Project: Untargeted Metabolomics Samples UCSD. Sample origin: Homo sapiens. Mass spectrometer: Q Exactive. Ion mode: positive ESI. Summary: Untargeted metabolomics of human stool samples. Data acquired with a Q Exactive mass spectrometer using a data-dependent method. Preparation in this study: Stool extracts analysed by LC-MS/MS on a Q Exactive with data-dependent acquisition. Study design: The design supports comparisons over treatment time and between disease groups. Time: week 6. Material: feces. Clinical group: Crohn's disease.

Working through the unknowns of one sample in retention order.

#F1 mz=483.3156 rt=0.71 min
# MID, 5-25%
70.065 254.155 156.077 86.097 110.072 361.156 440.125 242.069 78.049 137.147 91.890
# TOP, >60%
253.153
Ion formula probably C22H44N4NaO6+. Class: Carboxylic acids and derivatives.
Peaks:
253.153 = C11H22N2NaO3+
156.077 = C6H10N3O2+
110.072 = C5H8N3+
86.097 = C5H12N+
70.065 = C4H8N+

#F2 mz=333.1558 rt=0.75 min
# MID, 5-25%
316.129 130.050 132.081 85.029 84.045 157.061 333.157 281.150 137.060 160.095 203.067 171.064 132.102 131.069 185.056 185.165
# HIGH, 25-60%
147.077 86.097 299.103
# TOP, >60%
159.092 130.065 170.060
Tentatively tryptophylglutamine, NC(=O)CCC(NC(=O)C(N)Cc1c[nH]c2ccccc12)C(=O)O or a related isomer (C16H20N4O4, [M+H]+). Class: Carboxylic acids and derivatives.
Peaks:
333.157 = C16H21N4O4+ precursor
316.129 = C16H18N3O4+ (loss of NH3)
185.056 = C7H9N2O4+
170.060 = C11H8NO+
159.092 = C10H11N2+
157.061 = C6H9N2O3+
147.077 = C5H11N2O3+
137.060 = C8H9O2+
132.102 = C6H14NO2+
132.081 = C9H10N+
130.065 = C9H8N+
130.050 = C5H8NO3+
86.097 = C5H12N+
85.029 = C4H5O2+
84.045 = C4H6NO+
Possible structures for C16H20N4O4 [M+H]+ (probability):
tryptophylglutamine, NC(=O)CCC(NC(=O)C(N)Cc1c[nH]c2ccccc12)C(=O)O, p=53%
Tryptophyl-Gamma-glutamate, NC(CCC(=O)NC(=O)C(N)Cc1c[nH]c2ccccc12)C(=O)O, p=3%
not listed, p=44%

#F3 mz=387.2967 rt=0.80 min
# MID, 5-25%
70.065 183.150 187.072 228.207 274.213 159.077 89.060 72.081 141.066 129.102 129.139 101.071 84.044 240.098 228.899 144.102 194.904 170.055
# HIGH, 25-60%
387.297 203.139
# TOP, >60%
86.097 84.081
C19H39N4O4+; most likely C19H38N4O4 as [M+H]+. No structure assigned. Class: Carboxylic acids and derivatives. A better scan would help confirm this.
Peaks:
387.297 = C19H39N4O4+ precursor
274.213 = C13H28N3O3+
228.207 = C12H26N3O+
203.139 = C9H19N2O3+
187.072 = C7H11N2O4+
183.150 = C10H19N2O+
170.055 = C6H8N3O3+
159.077 = C6H11N2O3+
144.102 = C7H14NO2+
141.066 = C6H9N2O2+
129.139 = C7H17N2+
129.102 = C6H13N2O+
101.071 = C4H9N2O+
86.097 = C5H12N+
84.081 = C5H10N+
84.044 = C4H6NO+
72.081 = C4H10N+
70.065 = C4H8N+

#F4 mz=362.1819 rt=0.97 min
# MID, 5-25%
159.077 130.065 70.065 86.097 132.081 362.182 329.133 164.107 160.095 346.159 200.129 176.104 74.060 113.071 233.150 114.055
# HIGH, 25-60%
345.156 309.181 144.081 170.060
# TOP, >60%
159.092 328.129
Ion formula probably C17H24N5O4+.
Peaks:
362.182 = C17H24N5O4+ precursor
345.156 = C17H21N4O4+ (loss of NH3)
200.129 = C10H18NO3+
176.104 = C6H14N3O3+
170.060 = C11H8NO+
164.107 = C10H14NO+
159.092 = C10H11N2+
159.077 = C6H11N2O3+
144.081 = C10H10N+
132.081 = C9H10N+
130.065 = C9H8N+
114.055 = C5H8NO2+
113.071 = C5H9N2O+
86.097 = C5H12N+
74.060 = C3H8NO+
70.065 = C4H8N+
Possible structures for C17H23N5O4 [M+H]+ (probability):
NC(=O)NCCCC(NC(=O)C(N)Cc1c[nH]c2ccccc12)C(=O)O (in silico), p=11%
not listed, p=89%

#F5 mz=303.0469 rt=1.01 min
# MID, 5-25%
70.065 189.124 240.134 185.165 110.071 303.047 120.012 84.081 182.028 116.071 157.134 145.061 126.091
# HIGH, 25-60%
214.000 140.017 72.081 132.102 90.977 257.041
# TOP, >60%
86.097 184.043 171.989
Ion formula probably C11H15N2O4S2+. The call may need more than this one scan.
Peaks:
303.047 = C11H15N2O4S2+ precursor
257.041 = C10H13N2O2S2+ (loss of CH2O2)
214.000 = C8H8NO2S2+ (loss of C3H7NO2)
184.043 = C8H10NO2S+
182.028 = C8H8NO2S+
171.989 = C6H6NOS2+
145.061 = C5H9N2O3+
140.017 = C6H6NOS+
126.091 = C7H12NO+
120.012 = C3H6NO2S+
116.071 = C5H10NO2+
86.097 = C5H12N+
84.081 = C5H10N+
72.081 = C4H10N+
70.065 = C4H8N+
Possible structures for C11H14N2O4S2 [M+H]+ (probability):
CC(=O)Nc1ccc(O)cc1SSCC(N)C(=O)O (in silico), p=6%
CC(=O)Nc1ccc(O)c(SSCC(N)C(=O)O)c1 (in silico), p=5%
not listed, p=89%

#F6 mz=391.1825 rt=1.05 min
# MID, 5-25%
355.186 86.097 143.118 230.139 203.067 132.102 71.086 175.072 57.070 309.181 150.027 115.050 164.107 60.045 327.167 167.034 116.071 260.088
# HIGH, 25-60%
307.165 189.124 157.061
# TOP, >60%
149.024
C15H27N4O8+; most likely C15H26N4O8 as [M+H]+. No structure assigned.
Peaks:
327.167 = C14H23N4O5+ (loss of CH2O2 + H2O)
260.088 = C9H14N3O6+
230.139 = C11H20NO4+
203.067 = C7H11N2O5+
189.124 = C8H17N2O3+
175.072 = C6H11N2O4+
167.034 = C8H7O4+
164.107 = C10H14NO+
157.061 = C6H9N2O3+
149.024 = C8H5O3+
143.118 = C7H15N2O+
132.102 = C6H14NO2+
116.071 = C5H10NO2+
115.050 = C4H7N2O2+
86.097 = C5H12N+
71.086 = C5H11+
60.045 = C2H6NO+
57.070 = C4H9+
Possible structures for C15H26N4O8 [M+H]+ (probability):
CCC(C)C(NC(=O)CNC(=O)C(CC(=O)O)NC(=O)C(N)CO)C(=O)O (in silico), p=7%
CC(C)CC(NC(=O)CNC(=O)C(CC(=O)O)NC(=O)C(N)CO)C(=O)O (in silico), p=3%
not listed, p=90%

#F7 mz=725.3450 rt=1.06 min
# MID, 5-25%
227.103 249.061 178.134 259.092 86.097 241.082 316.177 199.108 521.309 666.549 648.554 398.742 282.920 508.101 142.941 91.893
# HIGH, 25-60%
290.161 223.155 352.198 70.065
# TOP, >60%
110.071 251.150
Fragments with one fitting formula: 110.071 C5H8N3+, 86.097 C5H12N+, 70.065 C4H8N+.

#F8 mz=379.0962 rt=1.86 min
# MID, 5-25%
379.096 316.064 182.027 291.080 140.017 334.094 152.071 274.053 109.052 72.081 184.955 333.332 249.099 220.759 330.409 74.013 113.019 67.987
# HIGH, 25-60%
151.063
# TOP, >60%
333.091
Ion formula probably C17H19N2O6S+.
Peaks:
379.096 = C17H19N2O6S+ precursor
333.091 = C16H17N2O4S+ (loss of CH2O2)
316.064 = C16H14NO4S+ (loss of CH5NO2)
291.080 = C14H15N2O3S+ (loss of C3H4O3)
274.053 = C14H12NO3S+
182.027 = C8H8NO2S+
152.071 = C8H10NO2+
151.063 = C8H9NO2+•
140.017 = C6H6NOS+
109.052 = C6H7NO+•
72.081 = C4H10N+
